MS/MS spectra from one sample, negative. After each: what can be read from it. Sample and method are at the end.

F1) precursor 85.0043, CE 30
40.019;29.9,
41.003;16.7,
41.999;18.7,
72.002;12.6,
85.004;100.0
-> Composition C2HN2O2-; not identified further. The spectrum may be mixed. RT 165 s.

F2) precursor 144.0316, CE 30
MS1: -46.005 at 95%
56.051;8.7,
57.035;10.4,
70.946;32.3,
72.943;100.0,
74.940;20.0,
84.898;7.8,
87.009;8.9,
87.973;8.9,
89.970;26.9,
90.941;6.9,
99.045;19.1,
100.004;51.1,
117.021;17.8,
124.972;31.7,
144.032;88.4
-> Reads as inorganic or metal-containing ion. Confidence 0.80. RT 167 s.

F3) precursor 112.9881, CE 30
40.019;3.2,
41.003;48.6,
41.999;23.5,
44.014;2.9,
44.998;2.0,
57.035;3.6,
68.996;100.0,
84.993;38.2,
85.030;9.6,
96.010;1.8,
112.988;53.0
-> Ion C4HO4-, likely [M-H]- of C4H2O4; structure open. The spectrum may be mixed. RT 168 s.

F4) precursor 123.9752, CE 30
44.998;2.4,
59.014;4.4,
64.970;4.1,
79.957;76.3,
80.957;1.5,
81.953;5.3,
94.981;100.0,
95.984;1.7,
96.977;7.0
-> Reads as inorganic or metal-containing ion. Confidence 0.80. The spectrum may be mixed. RT 169 s.

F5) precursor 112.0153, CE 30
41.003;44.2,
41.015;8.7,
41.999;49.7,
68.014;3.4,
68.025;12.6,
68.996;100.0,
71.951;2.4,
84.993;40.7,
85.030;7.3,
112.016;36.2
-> Ion C3H2N3O2-, likely [M-H]- of C3H3N3O2; structure open. The spectrum may be mixed. RT 171 s.

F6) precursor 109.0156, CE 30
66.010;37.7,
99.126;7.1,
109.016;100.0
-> Ion C3HN4O-, likely [M-H]- of C3H2N4O; structure open. This scan alone may not settle the call. Confidence 0.84. The spectrum may be mixed. RT 172 s.

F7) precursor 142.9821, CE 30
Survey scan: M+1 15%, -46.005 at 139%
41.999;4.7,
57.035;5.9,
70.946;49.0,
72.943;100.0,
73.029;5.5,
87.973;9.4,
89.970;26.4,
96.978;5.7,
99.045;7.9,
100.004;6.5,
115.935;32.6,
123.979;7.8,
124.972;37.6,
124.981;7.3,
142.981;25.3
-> Reads as inorganic or metal-containing ion. Confidence 0.65. RT 172 s.

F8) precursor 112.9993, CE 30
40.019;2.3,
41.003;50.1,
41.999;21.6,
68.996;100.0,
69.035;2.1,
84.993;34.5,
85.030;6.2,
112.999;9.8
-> Ion C3HN2O3-, likely [M-H]- of C3H2N2O3; structure open. The spectrum may be mixed. RT 172 s.

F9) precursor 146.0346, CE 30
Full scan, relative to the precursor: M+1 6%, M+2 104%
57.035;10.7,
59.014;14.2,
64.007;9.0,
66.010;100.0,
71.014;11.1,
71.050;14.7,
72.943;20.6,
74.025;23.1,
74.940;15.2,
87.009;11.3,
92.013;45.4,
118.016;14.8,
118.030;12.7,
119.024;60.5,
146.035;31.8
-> Best ion formula, uncertain: C7H4N3O-. RT 175 s.

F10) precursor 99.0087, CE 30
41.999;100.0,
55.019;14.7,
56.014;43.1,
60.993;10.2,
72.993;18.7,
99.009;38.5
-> Ion C4H3O3-, likely [M-H]- of C4H4O3; structure open. The spectrum may be mixed. RT 177 s.

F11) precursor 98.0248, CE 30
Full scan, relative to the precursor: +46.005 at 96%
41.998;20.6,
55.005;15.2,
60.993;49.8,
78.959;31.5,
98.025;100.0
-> Composition C4H4NO2-; not identified further. RT 178 s.

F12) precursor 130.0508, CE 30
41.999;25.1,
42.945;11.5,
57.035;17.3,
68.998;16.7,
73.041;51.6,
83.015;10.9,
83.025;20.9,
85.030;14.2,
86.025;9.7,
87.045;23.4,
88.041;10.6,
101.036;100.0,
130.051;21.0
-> Fragments with one fitting formula: 101.036 C3H5N2O2-, 88.041 C3H6NO2-, 87.045 C4H7O2-, 86.025 C3H4NO2-, 85.030 C4H5O2-, 83.025 C3H3N2O-, 73.041 C2H5N2O-, 57.035 C3H5O-. The spectrum may be mixed. RT 179 s.

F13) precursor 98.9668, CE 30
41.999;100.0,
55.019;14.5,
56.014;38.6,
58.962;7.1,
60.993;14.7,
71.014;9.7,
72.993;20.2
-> Best ion formula, uncertain: CH2ClO3-. What was isolated is the M+2 isotope of that ion. RT 180 s.

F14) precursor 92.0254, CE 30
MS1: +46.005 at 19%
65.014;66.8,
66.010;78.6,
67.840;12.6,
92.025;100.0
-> Ion C4H2N3-, likely [M-H]- of C4H3N3; structure open. Confidence 0.99. RT 184 s.
Assigned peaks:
92.025 C4H2N3- precursor
65.014 C3HN2- (HCN lost)

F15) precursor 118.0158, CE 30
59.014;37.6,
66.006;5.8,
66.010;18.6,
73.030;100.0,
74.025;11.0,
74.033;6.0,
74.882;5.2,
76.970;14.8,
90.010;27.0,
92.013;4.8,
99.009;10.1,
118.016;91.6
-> Fragments with one fitting formula: 74.025 C2H4NO2-, 59.014 C2H3O2-. The spectrum may be mixed. RT 186 s.

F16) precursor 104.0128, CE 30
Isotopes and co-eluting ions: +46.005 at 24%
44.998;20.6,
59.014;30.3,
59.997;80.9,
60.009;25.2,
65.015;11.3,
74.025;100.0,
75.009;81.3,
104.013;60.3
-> Fragments with one fitting formula: 75.009 C2H3O3-, 59.014 C2H3O2-. RT 187 s.

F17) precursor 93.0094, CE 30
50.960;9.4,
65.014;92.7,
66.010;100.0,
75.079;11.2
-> Best ion formula, uncertain: C4HN2O-. The spectrum may be mixed. RT 189 s.

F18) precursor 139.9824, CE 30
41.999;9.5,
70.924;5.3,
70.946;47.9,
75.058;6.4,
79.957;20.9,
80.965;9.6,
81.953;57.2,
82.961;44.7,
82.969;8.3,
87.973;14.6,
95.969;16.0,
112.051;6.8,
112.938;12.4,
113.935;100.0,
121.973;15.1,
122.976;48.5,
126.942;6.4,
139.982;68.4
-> Reads as inorganic or metal-containing ion. Confidence 0.80. The spectrum may be mixed. RT 192 s.

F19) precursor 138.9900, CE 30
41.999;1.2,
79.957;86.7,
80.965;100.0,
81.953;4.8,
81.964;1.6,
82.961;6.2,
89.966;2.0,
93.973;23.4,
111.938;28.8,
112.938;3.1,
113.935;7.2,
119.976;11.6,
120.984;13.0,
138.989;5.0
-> Reads as inorganic or metal-containing ion. Confidence 0.80. The spectrum may be mixed. RT 193 s.

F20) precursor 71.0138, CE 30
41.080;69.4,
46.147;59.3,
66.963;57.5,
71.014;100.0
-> Composition C3H3O2-; not identified further. This scan alone may not settle the call. The spectrum may be mixed. RT 197 s.

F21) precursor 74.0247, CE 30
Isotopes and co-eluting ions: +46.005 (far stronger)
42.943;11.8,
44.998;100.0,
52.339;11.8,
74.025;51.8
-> Composition C2H4NO2-; not identified further. May be an in-source fragment. Confidence 0.98. RT 198 s.
Assigned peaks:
74.025 C2H4NO2- precursor
44.998 CHO2- (CH3N lost)

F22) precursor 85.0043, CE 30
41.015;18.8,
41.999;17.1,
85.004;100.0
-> Best ion formula, uncertain: C2HN2O2-. Confidence 0.72. The spectrum may be mixed. RT 204 s.
Assigned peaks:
85.004 C2HN2O2- precursor
41.999 CNO- (HNCO lost)

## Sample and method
Mass spectrometer: Thermo Orbitrap Exploris 120
Study design: Untargeted metabolomics of wild-type and CRISPR TIGAR-knockout HT-29 Cl.16E goblet-like colon cells grown in bicarbonate-free DMEM with dialyzed serum. The design compares knockout with wild type, three biological replicates each, to see effects on the pentose phosphate pathway.
Run type: pooled QC
Run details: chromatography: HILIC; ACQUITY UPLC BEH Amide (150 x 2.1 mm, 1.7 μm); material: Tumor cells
Dataset: Comparative Untargeted Metabolomics of TIGAR-Knockout and Control HT29 CL.16E Cells
